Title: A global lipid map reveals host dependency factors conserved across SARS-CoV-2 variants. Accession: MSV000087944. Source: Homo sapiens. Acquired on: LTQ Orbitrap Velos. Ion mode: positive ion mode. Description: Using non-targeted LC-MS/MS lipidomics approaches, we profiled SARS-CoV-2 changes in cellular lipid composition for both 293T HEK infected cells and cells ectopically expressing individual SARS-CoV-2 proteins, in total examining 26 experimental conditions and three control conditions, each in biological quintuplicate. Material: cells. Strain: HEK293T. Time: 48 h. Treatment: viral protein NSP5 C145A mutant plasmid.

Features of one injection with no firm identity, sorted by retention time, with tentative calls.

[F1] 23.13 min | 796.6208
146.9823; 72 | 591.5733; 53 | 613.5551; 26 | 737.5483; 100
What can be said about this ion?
Ion formula probably C44H88NNaO7P+. Likely class: Glycerophospholipids. (p = 0.80).
Peaks: 146.9823: C2H5NaO4P+ | 591.5733: C39H75O3+ | 613.5551: C39H74NaO3+ | 737.5483: C41H79NaO7P+

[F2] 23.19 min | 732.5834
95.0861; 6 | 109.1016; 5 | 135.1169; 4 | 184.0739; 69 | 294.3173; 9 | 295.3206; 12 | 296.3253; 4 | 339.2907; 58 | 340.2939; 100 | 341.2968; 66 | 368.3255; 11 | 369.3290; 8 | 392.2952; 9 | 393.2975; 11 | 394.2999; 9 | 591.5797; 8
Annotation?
Ion formula probably C41H81NO7P+. The selected precursor is its M+2 isotope peak.

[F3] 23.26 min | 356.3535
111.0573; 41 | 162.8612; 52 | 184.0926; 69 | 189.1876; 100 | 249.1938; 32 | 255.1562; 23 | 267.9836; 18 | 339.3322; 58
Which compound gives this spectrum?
Ion formula C22H46NO2+; adduct and structure open.

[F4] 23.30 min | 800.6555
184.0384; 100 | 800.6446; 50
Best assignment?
Likely formula C46H90NO7P ([M+H]+, ion C46H91NO7P+). A better scan would help confirm this. (p = 0.76).
Peaks: 184.0384: C4H11NO5P+

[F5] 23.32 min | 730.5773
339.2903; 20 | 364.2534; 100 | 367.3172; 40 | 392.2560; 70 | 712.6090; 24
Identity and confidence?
Ion formula probably C41H81NO7P+. A better scan would help confirm this.

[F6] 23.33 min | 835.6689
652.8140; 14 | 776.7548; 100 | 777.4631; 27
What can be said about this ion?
Ion formula C47H93N2NaO6P+; adduct and structure open. A better scan would help confirm this. Much of the strong signal is not assigned to this ion.

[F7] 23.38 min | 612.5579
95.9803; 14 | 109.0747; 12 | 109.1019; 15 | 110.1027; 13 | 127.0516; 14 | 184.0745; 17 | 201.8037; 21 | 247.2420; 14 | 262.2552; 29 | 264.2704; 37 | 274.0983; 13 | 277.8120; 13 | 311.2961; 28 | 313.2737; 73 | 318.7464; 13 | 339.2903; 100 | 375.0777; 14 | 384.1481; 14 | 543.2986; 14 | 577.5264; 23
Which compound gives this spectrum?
Ion formula C37H74NO5+; adduct and structure open.

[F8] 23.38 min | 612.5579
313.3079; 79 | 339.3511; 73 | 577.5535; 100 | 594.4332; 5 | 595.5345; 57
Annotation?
Ion formula probably C37H74NO5+. A better scan would help confirm this.

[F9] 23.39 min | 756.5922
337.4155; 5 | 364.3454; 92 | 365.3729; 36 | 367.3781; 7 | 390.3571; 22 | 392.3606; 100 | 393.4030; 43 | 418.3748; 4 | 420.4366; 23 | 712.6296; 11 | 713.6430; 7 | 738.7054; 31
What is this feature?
Ion formula C43H83NO7P+; adduct and structure open. A better scan would help confirm this. Much of the strong signal is not assigned to this ion.

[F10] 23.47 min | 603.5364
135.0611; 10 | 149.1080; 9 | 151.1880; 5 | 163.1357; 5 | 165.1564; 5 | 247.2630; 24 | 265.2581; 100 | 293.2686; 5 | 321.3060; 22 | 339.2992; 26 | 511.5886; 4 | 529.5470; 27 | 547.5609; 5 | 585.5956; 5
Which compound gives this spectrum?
Ion formula probably C39H71O4+. Much of the strong signal is not assigned to this ion.

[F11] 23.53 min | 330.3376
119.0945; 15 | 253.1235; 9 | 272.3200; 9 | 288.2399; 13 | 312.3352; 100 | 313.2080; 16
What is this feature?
Ion formula probably C20H44NO2+. Much of the strong signal is not assigned to this ion.

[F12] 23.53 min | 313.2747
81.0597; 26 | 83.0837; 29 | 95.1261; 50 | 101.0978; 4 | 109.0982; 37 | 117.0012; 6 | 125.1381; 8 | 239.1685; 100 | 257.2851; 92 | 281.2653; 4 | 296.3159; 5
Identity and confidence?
Ion formula probably C19H37O3+. A better scan would help confirm this. Much of the strong signal is not assigned to this ion.

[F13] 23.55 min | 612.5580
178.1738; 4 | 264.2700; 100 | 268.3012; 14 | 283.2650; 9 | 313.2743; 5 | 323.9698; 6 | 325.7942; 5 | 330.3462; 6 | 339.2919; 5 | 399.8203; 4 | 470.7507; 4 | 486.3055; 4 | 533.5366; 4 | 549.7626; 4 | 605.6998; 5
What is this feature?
Ion formula C37H74NO5+; adduct and structure open. A better scan would help confirm this. (p = 0.98).
Peaks: 264.2700: C18H34N+ | 268.3012: C18H38N+ | 283.2650: C18H35O2+ | 313.2743: C19H37O3+

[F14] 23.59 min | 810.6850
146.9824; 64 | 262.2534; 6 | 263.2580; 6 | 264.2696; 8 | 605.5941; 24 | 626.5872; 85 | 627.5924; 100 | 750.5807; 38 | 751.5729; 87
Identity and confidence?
Ion formula probably C48H92NO8+.

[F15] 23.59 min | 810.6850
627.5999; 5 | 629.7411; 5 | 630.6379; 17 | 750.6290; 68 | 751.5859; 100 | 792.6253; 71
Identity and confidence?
Ion formula probably C48H92NO8+. A better scan would help confirm this. Much of the strong signal is not assigned to this ion.
